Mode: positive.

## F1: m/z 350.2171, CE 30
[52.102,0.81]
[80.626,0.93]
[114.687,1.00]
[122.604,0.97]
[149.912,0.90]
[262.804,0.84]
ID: Tentative composition C16H32NO7+. This scan alone may not settle the call. Much of the strong signal is not assigned to this ion. Eluted at 1.3 min.

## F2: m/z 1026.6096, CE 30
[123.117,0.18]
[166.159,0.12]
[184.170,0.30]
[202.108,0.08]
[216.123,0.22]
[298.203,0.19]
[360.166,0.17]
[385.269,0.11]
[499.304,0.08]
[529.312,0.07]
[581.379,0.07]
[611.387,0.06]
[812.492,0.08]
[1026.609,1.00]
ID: Fragments with one fitting formula: 166.159 C11H20N+, 123.117 C9H15+. Eluted at 1.4 min.

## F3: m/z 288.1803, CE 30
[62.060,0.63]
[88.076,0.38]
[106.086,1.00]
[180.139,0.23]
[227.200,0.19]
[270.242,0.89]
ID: Tentative composition C14H26NO5+. Confidence 0.53. The spectrum may be mixed. Eluted at 1.4 min.
Annotated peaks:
- m/z 62.060 C2H8NO+
- m/z 88.076 C4H10NO+
- m/z 106.086 C4H12NO2+
- m/z 180.139 C11H18NO+

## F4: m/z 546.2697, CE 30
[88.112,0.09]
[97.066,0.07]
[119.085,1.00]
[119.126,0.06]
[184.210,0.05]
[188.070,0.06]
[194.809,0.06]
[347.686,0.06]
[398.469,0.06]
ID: Ranked ion formulas (unconfirmed): C29H40NO9+ (51% of fragment height). Assuming C29H40NO9+: assigned ions: 188.070 C11H10NO2+, 119.085 C9H11+. Eluted at 1.4 min.

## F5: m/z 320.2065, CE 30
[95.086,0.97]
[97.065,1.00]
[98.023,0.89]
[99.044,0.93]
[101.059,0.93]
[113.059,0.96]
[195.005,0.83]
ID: Tentative composition C15H30NO6+. Confidence 0.73. Eluted at 1.3 min.
Annotated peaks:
- m/z 95.086 C7H11+
- m/z 97.065 C6H9O+
- m/z 98.023 C4H4NO2+
- m/z 99.044 C5H7O2+
- m/z 101.059 C5H9O2+
- m/z 113.059 C6H9O2+
Chance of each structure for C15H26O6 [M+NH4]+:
- CCCOC1C(C2COC(C)(C)O2)OC2OC(C)(C)OC21 0.13
- not listed 0.87

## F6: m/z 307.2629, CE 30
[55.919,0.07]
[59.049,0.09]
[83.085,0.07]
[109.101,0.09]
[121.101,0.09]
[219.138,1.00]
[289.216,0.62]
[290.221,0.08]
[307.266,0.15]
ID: Ion formula C20H35O2+; adduct and structure open. This scan alone may not settle the call. Much of the strong signal is not assigned to this ion. The spectrum may be mixed. Eluted at 1.4 min.

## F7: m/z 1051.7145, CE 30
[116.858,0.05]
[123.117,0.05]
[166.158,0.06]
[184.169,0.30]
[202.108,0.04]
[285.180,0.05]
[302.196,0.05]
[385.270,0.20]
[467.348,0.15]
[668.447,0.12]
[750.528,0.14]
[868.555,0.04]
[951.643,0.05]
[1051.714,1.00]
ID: Fragments with one fitting formula: 166.158 C11H20N+, 123.117 C9H15+. Eluted at 1.4 min.

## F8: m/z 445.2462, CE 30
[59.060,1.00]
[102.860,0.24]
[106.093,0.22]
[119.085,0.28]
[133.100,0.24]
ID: Fragments with one fitting formula: 119.085 C9H11+, 59.060 C2H7N2+. Eluted at 1.4 min.

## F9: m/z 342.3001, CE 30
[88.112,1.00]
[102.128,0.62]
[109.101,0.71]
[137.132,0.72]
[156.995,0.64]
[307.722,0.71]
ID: Tentative composition C20H40NO3+. Confidence 0.89. The spectrum may be mixed. Eluted at 1.4 min.
Annotated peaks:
- m/z 88.112 C5H14N+
- m/z 102.128 C6H16N+
- m/z 109.101 C8H13+
- m/z 137.132 C10H17+

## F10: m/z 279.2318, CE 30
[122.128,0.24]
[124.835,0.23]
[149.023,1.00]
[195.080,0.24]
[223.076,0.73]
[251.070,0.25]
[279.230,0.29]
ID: Ion formula C18H31O2+; adduct and structure open. This scan alone may not settle the call. Much of the strong signal is not assigned to this ion. The spectrum may be mixed. Eluted at 1.4 min.

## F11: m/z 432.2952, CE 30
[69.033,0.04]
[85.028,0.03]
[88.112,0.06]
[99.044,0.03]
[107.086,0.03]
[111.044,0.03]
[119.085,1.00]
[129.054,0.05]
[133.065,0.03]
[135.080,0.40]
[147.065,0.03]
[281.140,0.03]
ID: Tentative composition C22H42NO7+. Another ion of the same compound would help confirm this. Confidence 0.70. The spectrum may be mixed. Eluted at 1.4 min.
Annotated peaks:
- m/z 69.033 C4H5O+
- m/z 88.112 C5H14N+
- m/z 119.085 C9H11+
- m/z 129.054 C6H9O3+
- m/z 135.080 C9H11O+

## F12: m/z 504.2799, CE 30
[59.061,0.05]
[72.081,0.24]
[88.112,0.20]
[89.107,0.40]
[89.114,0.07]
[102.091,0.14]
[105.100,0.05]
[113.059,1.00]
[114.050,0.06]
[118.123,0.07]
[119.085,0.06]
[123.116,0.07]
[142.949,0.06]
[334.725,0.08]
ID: Fragments with one fitting formula: 123.116 C9H15+, 119.085 C9H11+, 118.123 C6H16NO+, 113.059 C6H9O2+, 102.091 C5H12NO+, 89.107 C4H13N2+, 88.112 C5H14N+, 72.081 C4H10N+, 59.061 C2H7N2+. The spectrum may be mixed. Eluted at 1.4 min.

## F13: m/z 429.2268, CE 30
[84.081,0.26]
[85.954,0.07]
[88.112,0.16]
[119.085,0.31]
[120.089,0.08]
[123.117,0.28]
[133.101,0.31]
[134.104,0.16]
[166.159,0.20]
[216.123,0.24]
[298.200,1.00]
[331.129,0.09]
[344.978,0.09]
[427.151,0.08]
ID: Fragments with one fitting formula: 166.159 C11H20N+, 133.101 C10H13+, 123.117 C9H15+, 119.085 C9H11+, 88.112 C5H14N+, 84.081 C5H10N+. Possible markers: 84.081 (lysine or pipecolate immonium). Eluted at 1.4 min.

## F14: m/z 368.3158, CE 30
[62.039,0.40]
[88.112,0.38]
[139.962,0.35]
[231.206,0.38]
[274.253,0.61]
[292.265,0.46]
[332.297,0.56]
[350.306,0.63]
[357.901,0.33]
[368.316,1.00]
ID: Tentative composition C22H42NO3+. This scan alone may not settle the call. The spectrum may be mixed. Eluted at 1.4 min.

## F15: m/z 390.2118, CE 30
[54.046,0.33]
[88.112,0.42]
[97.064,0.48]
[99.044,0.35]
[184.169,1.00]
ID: Tentative composition C18H32NO8+. This scan alone may not settle the call. Confidence 0.80. The spectrum may be mixed. Eluted at 1.4 min.
Annotated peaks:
- m/z 97.064 C6H9O+
- m/z 99.044 C5H7O2+
- m/z 184.169 C11H22NO+

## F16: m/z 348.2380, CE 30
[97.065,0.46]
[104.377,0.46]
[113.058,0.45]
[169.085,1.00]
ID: Tentative composition C17H34NO6+. Confidence 0.71. The spectrum may be mixed. Eluted at 1.4 min.
Annotated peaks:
- m/z 97.065 C6H9O+
- m/z 169.085 C9H13O3+

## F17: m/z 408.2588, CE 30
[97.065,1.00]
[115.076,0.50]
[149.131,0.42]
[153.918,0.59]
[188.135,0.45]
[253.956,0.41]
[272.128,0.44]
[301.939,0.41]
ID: Tentative composition C19H38NO8+. This scan alone may not settle the call. Much of the strong signal is not assigned to this ion. The spectrum may be mixed. Eluted at 1.4 min.

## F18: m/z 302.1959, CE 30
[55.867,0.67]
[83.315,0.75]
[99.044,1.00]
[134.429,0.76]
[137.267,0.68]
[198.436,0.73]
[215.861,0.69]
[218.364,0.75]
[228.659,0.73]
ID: Tentative composition C15H28NO5+. This scan alone may not settle the call. Much of the strong signal is not assigned to this ion. Eluted at 1.4 min.

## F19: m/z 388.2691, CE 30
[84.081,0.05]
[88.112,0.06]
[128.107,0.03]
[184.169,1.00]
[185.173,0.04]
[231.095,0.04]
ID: Tentative composition C20H38NO6+. This scan alone may not settle the call. Confidence 0.75. The spectrum may be mixed. Eluted at 1.4 min.
Annotated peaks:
- m/z 84.081 C5H10N+
- m/z 88.112 C5H14N+
- m/z 184.169 C11H22NO+

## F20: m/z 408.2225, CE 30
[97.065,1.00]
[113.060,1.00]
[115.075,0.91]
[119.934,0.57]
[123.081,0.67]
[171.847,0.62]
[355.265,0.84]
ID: Tentative composition C18H34NO9+. Another ion of the same compound would help confirm this. Confidence 0.65. The spectrum may be mixed. Eluted at 1.4 min.
Annotated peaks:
- m/z 97.065 C6H9O+
- m/z 113.060 C6H9O2+
- m/z 115.075 C6H11O2+
- m/z 123.081 C8H11O+

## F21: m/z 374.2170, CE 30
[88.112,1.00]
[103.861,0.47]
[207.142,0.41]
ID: Tentative composition C18H32NO7+. This scan alone may not settle the call. Confidence 0.85. The spectrum may be mixed. Eluted at 1.4 min.
Annotated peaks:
- m/z 88.112 C5H14N+

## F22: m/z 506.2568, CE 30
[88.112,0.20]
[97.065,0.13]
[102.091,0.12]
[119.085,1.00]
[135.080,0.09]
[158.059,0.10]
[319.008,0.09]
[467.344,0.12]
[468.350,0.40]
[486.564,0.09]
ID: Fragments with one fitting formula: 135.080 C9H11O+, 119.085 C9H11+, 102.091 C5H12NO+, 97.065 C6H9O+, 88.112 C5H14N+. Eluted at 1.4 min.

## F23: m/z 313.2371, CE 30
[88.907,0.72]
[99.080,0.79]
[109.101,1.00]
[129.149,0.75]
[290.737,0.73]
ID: Tentative composition C18H33O4+. Much of the strong signal is not assigned to this ion. The spectrum may be mixed. Eluted at 1.4 min.

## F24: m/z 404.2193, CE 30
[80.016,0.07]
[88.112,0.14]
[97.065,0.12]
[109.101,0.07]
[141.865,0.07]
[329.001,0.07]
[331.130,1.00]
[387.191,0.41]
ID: Neutral losses: NH3 to 387.191. Fragments with one fitting formula: 97.065 C6H9O+, 88.112 C5H14N+. The spectrum may be mixed. Eluted at 1.3 min.

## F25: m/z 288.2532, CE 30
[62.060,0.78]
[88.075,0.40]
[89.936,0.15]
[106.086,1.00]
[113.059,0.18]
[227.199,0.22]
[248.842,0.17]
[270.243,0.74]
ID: [M+H]+ of C16H33NO3; probably Lauryl diethanolamide, CCCCCCCCCCCC(=O)N(CCO)CCO or a near isomer. Confidence 0.89. The spectrum may be mixed. Eluted at 1.4 min.
Annotated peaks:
- m/z 62.060 C2H8NO+
- m/z 88.075 C4H10NO+
- m/z 106.086 C4H12NO2+
- m/z 113.059 C6H9O2+
- m/z 270.243 C16H32NO2+
Chance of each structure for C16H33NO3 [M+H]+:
- Lauryl diethanolamide, CCCCCCCCCCCC(=O)N(CCO)CCO 0.89
- not listed 0.11

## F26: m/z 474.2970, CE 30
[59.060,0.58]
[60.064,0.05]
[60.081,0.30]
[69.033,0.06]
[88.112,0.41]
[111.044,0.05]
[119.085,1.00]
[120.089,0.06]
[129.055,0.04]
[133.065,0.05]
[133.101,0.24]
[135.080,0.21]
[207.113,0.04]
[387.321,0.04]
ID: Fragments with one fitting formula: 135.080 C9H11O+, 119.085 C9H11+, 111.044 C6H7O2+, 88.112 C5H14N+, 69.033 C4H5O+, 60.081 C3H10N+, 59.060 C2H7N2+. The spectrum may be mixed. Eluted at 1.4 min.

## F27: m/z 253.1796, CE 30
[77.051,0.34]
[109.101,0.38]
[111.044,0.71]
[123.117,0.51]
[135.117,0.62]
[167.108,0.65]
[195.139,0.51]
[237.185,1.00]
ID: Ion formula C15H25O3+; adduct and structure open. Eluted at 1.4 min.

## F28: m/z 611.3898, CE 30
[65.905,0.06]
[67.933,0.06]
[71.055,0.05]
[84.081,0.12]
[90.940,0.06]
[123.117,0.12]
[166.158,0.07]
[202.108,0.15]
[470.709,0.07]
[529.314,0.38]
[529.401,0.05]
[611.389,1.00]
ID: Fragments with one fitting formula: 166.158 C11H20N+, 84.081 C5H10N+. Possible markers: 84.081 (lysine or pipecolate immonium). Eluted at 1.4 min.

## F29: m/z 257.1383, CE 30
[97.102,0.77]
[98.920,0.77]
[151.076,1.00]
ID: Tentative composition C13H21O5+. This scan alone may not settle the call. Confidence 0.73. The spectrum may be mixed. Eluted at 1.4 min.
Annotated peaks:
- m/z 97.102 C7H13+
- m/z 151.076 C9H11O2+

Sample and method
Organism: Caenorhabditis elegans
Acquired on: Thermo Orbitrap ID-X Tribrid
Sample: method: positive mode lipidomics, C18; time: day 1 adult; medium: NGM plates with OP50, 51 mM NaCl; material: whole worms (day 1 adults); genotype: wild type; sample source: C.Elegans tissue
Study: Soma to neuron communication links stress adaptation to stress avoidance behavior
